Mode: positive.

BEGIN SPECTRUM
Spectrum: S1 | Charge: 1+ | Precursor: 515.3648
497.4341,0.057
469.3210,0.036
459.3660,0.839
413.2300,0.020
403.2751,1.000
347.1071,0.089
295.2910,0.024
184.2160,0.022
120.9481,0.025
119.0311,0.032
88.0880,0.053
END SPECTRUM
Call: C32H52O3P+; most likely C32H51O3P as [M+H]+. No structure assigned. This scan alone may not settle the call. Confidence 0.82. RT 22.0 min.
Structure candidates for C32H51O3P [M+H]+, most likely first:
Irgafos 38, CCOP(Oc1c(C)cc(C(C)(C)C)cc1C(C)(C)C)Oc1c(C)cc(C(C)(C)C)cc1C(C)(C)C: 0.17
CCCCOP(Oc1ccc(C(C)(C)C)cc1C(C)(C)C)Oc1ccc(C(C)(C)C)cc1C(C)(C)C (in silico): 0.06
tert-butyl bis(2,4-ditert-butylphenyl) phosphite, CC(C)(C)OP(Oc1ccc(C(C)(C)C)cc1C(C)(C)C)Oc1ccc(C(C)(C)C)cc1C(C)(C)C: 0.06
other: 0.71

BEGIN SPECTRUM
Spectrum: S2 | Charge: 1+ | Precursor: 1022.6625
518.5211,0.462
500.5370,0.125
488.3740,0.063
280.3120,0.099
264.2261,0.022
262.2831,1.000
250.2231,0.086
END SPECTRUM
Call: Ion formula probably C52H96NO18+. This scan alone may not settle the call. Much of the strong signal is not assigned to this ion. RT 22.0 min.

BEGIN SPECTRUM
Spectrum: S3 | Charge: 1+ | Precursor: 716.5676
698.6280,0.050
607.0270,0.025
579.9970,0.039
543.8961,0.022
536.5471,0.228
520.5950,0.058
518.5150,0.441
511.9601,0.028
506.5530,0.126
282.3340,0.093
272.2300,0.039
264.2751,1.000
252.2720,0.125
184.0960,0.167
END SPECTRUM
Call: Composition C40H78NO9+; not identified further. This scan alone may not settle the call. Much of the strong signal is not assigned to this ion. RT 22.0 min.

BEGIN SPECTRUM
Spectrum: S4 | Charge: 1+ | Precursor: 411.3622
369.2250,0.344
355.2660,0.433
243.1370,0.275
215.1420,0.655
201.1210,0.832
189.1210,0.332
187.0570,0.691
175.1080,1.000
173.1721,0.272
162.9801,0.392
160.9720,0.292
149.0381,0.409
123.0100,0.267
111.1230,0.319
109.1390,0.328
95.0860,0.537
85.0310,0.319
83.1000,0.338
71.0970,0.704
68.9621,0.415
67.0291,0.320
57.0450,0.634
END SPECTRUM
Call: Ion formula probably C29H47O+. This ion alone may not settle the call. RT 22.0 min.

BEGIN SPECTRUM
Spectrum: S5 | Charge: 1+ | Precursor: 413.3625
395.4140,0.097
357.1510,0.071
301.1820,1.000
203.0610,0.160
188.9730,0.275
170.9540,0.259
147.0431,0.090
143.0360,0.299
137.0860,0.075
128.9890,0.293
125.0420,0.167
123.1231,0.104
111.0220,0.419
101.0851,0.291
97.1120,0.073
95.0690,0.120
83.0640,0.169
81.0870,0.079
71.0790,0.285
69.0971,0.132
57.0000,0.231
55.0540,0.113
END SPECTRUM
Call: Composition C25H49O4+; not identified further. This scan alone may not settle the call. RT 22.0 min.

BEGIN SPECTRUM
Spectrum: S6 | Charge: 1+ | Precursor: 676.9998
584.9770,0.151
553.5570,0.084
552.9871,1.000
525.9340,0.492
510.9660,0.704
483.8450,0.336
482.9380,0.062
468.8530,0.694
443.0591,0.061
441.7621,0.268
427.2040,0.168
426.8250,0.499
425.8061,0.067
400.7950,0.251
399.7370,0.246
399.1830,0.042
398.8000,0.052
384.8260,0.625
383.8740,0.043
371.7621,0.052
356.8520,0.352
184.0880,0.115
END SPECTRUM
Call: Reads as inorganic or metal-containing ion. Confidence 0.65. RT 22.0 min.

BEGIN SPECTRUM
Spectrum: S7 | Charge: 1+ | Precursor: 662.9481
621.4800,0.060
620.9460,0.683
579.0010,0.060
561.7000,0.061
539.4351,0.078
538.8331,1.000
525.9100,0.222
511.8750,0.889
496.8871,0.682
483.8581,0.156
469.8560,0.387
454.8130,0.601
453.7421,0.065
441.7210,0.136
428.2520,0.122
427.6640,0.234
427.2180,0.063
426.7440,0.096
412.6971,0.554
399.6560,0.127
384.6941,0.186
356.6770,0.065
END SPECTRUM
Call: Reads as inorganic or metal-containing ion. Confidence 0.65. RT 22.0 min.

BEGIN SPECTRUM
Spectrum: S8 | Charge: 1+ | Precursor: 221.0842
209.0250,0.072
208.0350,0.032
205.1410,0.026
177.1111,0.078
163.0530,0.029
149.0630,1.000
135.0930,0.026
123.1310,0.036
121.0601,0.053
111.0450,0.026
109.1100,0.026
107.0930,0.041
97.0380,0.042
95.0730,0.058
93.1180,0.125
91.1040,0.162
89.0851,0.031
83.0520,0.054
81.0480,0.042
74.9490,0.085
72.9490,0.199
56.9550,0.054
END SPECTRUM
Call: Ion formula probably C9H17O4S+. Confidence 0.54. RT 22.0 min.
Peak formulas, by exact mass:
m/z 177.1111 C8H17O4+
m/z 149.0630 C6H13O2S+

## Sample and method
Organism or sample type: Homo sapiens
Acquired on: Orbitrap Eclipse
Method: MS/MS in quadrupole linear ion trap
Material: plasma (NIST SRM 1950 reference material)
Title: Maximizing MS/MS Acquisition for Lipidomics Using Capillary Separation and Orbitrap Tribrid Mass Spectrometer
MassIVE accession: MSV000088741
